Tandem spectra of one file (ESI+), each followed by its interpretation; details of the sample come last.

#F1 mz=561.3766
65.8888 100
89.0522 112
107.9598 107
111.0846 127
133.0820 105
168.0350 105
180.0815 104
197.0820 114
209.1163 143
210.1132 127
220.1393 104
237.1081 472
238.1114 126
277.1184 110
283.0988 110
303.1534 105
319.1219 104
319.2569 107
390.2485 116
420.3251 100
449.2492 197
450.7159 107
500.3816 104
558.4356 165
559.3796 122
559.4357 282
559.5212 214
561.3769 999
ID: No confident match or formula. Retention 9.9 min.

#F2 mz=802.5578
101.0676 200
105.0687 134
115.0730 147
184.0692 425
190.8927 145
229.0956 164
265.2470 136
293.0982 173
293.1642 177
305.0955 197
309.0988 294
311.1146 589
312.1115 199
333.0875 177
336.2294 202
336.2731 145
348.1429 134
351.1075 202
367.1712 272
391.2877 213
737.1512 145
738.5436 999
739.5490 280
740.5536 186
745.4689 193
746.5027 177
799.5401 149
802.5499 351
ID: Neutral losses: CH2O2 + H2O to 738.5436. Retention 10.7 min.

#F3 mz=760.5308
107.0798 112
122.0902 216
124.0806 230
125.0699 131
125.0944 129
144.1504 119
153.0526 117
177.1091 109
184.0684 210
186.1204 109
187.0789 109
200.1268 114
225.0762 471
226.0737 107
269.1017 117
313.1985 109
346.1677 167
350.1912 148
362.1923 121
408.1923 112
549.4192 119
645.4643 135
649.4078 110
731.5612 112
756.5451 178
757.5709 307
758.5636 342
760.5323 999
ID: By mass alone: 144.1504 C7H18N3+, 107.0798 C3H11N2O2+. Retention 11.3 min.

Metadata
Species named by the depositors: Homo sapiens
Mass spectrometer: maXis
Preparation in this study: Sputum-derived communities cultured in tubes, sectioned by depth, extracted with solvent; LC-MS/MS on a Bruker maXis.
Material: sputum culture section
Treatment: tobramycin
Dataset: 3D WinCF Tubes
